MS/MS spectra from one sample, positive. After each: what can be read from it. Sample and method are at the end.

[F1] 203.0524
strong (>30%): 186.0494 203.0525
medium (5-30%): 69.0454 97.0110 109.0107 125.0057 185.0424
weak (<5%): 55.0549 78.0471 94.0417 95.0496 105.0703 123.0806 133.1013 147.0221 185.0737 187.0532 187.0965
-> Tentatively Diphenylsulfoxide, [O-][S+](c1ccccc1)c1ccccc1 (C12H10OS, [M+H]+). Class: Benzene and substituted derivatives. Estimated probability 0.58. Observed at 245 s.
Structure candidates for C12H10OS [M+H]+, most likely first: Diphenylsulfoxide, [O-][S+](c1ccccc1)c1ccccc1 (58%); something else (42%)
Peak formulas, by exact mass: 55.0549 C4H7+; 78.0471 C6H6+•; 95.0496 C6H7O+; 97.0110 C5H5S+; 105.0703 C8H9+ loss of C4H2OS; 109.0107 C6H5S+ loss of C6H6O; 125.0057 C6H5OS+ loss of C6H6; 185.0424 C12H9S+ loss of H2O; 186.0494 C12H10S+•; 203.0525 C12H11OS+ precursor

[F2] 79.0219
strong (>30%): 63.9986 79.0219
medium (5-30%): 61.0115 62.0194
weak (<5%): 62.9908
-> Tentative composition C2H7OS+. Estimated probability 0.90. Observed at 250 s.
Structure candidates for C2H6OS [M+H]+, most likely first: Dimethyl sulfoxide, C[S+](C)[O-] (31%); 2-Mercaptoethanol, OCCS (4%); something else (65%)
Peak formulas, by exact mass: 61.0115 C2H5S+ loss of H2O; 62.9908 CH3OS+ loss of CH4; 79.0219 C2H7OS+ precursor

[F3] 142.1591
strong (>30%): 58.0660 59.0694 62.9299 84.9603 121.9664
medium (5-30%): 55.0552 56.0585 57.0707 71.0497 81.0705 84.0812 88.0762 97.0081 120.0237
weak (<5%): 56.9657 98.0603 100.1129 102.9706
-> Ion formula C9H20N+; adduct and structure open. A better scan would help confirm this. Some main peaks are unassigned, so the spectrum may be mixed. Observed at 256 s.

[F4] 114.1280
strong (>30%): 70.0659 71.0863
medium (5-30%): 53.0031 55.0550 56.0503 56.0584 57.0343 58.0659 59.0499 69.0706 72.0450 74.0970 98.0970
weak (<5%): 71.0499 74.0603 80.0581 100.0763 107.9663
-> Ion C7H16N+, likely [M+H]+ of C7H15N; structure open. A better scan would help confirm this. Estimated probability 0.89. Observed at 247 s.
Structure candidates for C7H15N [M+H]+, most likely first: Azocane, C1CCCNCCC1 (11%); 2,6-Dimethylpiperidine, CC1CCCC(C)N1 (5%); 2-ethylpiperidine, CCC1CCCCN1 (4%); 2,4-dimethylpiperidine, CC1CCNC(C)C1 (4%); something else (76%)
Peak formulas, by exact mass: 55.0550 C4H7+ loss of C3H9N; 56.0503 C3H6N+ loss of C4H10; 58.0659 C3H8N+ loss of C4H8; 69.0706 C5H9+ loss of C2H7N; 70.0659 C4H8N+ loss of C3H8; 71.0863 C5H11+ loss of C2H5N; 74.0970 C4H12N+ loss of C3H4; 98.0970 C6H12N+ loss of CH4

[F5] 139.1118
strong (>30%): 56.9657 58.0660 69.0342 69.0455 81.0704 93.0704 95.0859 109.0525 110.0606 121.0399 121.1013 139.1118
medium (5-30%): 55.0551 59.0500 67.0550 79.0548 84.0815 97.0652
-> Precursor loses H2O to 121.1013, C3H6 to 97.0652, C2H6O to 93.0704. Low-mass fragments fit 121.1013 C9H13+, 97.0652 C6H9O+, 95.0859 C7H11+, 93.0704 C7H9+, 81.0704 C6H9+, 79.0548 C6H7+. No formula scored well. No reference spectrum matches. Observed at 245 s.

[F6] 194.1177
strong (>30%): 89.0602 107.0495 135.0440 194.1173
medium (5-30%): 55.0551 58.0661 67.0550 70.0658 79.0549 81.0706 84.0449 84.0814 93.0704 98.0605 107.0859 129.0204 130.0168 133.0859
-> Precursor loses C3H9N to 135.0440. Low-mass fragments fit 107.0859 C8H11+, 107.0495 C7H7O+, 98.0605 C5H8NO+, 93.0704 C7H9+, 89.0602 C4H9O2+, 84.0814 C5H10N+, 84.0449 C4H6NO+. Often a marker: 89.0602 (polyethylene glycol unit), 84.0814 (lysine or pipecolate immonium), 84.0449 (glutamate or glutamine fragment); isomers are possible. No formula scored well. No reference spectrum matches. Observed at 256 s.

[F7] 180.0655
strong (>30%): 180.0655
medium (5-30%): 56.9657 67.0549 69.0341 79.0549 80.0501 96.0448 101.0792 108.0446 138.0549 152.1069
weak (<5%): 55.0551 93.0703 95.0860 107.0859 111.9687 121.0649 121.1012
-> Tentative composition C9H10NO3+. This spectrum alone may not be enough to confirm it. Estimated probability 0.72. Observed at 243 s.
Peak formulas, by exact mass: 55.0551 C4H7+; 67.0549 C5H7+; 69.0341 C4H5O+; 79.0549 C6H7+; 80.0501 C5H6N+; 93.0703 C7H9+ loss of C2HNO3; 96.0448 C5H6NO+ loss of C4H4O2; 108.0446 C6H6NO+ loss of C3H4O2; 121.0649 C8H9O+ loss of CHNO2; 138.0549 C7H8NO2+ loss of C2H2O; 180.0655 C9H10NO3+ precursor

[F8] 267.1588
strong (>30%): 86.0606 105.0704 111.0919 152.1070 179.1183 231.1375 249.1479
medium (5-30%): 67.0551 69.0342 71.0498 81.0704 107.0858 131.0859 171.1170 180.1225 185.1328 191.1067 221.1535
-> Ion C15H23O4+, likely [M+H]+ of C15H22O4; structure open. Observed at 246 s.

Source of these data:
Source given for the study: Water
Method: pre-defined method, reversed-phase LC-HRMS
Material: drinking water passive sampler extract
Keywords: Network
